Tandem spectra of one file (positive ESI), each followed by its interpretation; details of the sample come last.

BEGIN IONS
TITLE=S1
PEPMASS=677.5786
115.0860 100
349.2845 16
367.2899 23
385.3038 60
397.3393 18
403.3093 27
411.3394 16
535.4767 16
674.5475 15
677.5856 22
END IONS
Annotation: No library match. No confident formula. By mass alone: 115.0860 C5H11N2O+. Retention time: 11.7 min.

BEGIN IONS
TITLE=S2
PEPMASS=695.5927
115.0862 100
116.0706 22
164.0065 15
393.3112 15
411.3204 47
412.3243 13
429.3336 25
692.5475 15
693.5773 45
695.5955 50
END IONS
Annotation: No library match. No confident formula. By mass alone: 116.0706 C5H10NO2+, 115.0862 C5H11N2O+. Retention time: 11.8 min.

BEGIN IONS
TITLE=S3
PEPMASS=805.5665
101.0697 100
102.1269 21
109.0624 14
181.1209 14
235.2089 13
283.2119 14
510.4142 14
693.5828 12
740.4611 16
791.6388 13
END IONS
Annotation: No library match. No confident formula. By mass alone: 102.1269 C6H16N+, 101.0697 C4H9N2O+. Retention time: 12.0 min.

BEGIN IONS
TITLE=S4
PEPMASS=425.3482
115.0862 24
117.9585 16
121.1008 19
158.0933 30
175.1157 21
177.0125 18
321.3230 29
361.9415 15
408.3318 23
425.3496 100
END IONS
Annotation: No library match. No confident formula. By mass alone: 121.1008 C9H13+, 115.0862 C5H11N2O+. Retention time: 12.0 min.

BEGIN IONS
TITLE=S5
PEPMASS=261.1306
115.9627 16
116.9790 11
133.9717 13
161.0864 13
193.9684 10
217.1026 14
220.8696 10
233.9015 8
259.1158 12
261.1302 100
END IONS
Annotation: Ion formula probably C10H22NaO6+. Retention time: 12.0 min.

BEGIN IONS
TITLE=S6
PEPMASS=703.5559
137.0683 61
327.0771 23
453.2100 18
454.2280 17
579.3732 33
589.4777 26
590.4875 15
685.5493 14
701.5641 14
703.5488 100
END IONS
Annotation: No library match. No confident formula. Mass differences fit H2O to 685.5493. Retention time: 12.0 min.

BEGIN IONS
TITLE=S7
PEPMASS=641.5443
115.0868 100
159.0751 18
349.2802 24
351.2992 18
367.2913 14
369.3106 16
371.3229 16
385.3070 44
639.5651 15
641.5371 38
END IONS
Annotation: Ion formula probably C37H73N2O6+. This spectrum alone may not be enough to confirm it. Retention time: 12.3 min.
Fragment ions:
- m/z 115.0868 C5H11N2O+
- m/z 159.0751 C6H11N2O3+
- m/z 351.2992 C21H39N2O2+
- m/z 369.3106 C21H41N2O3+
- m/z 385.3070 C21H41N2O4+

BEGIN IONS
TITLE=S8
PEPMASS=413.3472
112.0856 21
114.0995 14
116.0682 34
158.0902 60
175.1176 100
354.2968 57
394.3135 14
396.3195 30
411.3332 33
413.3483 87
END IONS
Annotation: [M+H]+ of C22H44N4O3; a weak lead is C16:0 N-Acyl Arginine, CCCCCCCCCCCCCCCC(=O)NC(CCCN=C(N)N)C(=O)O or something close to it. Retention time: 12.3 min.
Ranked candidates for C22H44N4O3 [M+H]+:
- C16:0 N-Acyl Arginine, CCCCCCCCCCCCCCCC(=O)NC(CCCN=C(N)N)C(=O)O 66%
- other 34%
Fragment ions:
- m/z 112.0856 C5H10N3+
- m/z 175.1176 C6H15N4O2+
- m/z 396.3195 C22H42N3O3+ loss of NH3
- m/z 413.3483 C22H45N4O3+ precursor

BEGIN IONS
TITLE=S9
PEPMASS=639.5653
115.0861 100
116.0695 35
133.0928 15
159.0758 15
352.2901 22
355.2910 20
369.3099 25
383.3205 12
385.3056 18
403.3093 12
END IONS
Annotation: Ion formula probably C38H75N2O5+. Class: Carboxylic acids and derivatives. Retention time: 12.4 min.
Ranked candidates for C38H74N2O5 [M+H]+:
- CCCCCCCCCCCCCCCCCC(=O)OC(CCCCCCC)CCCCCCC(=O)NC(CCCN)C(=O)O 18%
- CCCCCCCCCCCCCCCCC(=O)OC(CCCCCCCC)CCCCCCC(=O)NC(CCCN)C(=O)O 13%
- 5-amino-2-(7-tricosanoyloxydecanoylamino)pentanoic acid, CCCCCCCCCCCCCCCCCCCCCCC(=O)OC(CCC)CCCCCC(=O)NC(CCCN)C(=O)O 3%
- 5-amino-2-(9-decanoyloxytricosanoylamino)pentanoic acid, CCCCCCCCCCCCCCC(CCCCCCCC(=O)NC(CCCN)C(=O)O)OC(=O)CCCCCCCCC 3%
- 5-amino-2-(9-undecanoyloxydocosanoylamino)pentanoic acid, CCCCCCCCCCCCCC(CCCCCCCC(=O)NC(CCCN)C(=O)O)OC(=O)CCCCCCCCCC 3%
- other 60%
Fragment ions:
- m/z 115.0861 C5H11N2O+
- m/z 116.0695 C5H10NO2+
- m/z 159.0758 C6H11N2O3+
- m/z 369.3099 C21H41N2O3+
- m/z 385.3056 C21H41N2O4+

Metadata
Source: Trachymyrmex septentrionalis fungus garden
MS platform: maXis
Preparation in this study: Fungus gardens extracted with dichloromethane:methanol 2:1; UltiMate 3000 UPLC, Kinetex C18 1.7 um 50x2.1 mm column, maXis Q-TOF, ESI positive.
Run details: method: reverse phase C18, ESI positive, maXis Q-TOF; latitude and longitude as deposited: 34.92 N, 79.35 W; extract: dichloromethane-methanol 2:1; material: fungus garden
Project: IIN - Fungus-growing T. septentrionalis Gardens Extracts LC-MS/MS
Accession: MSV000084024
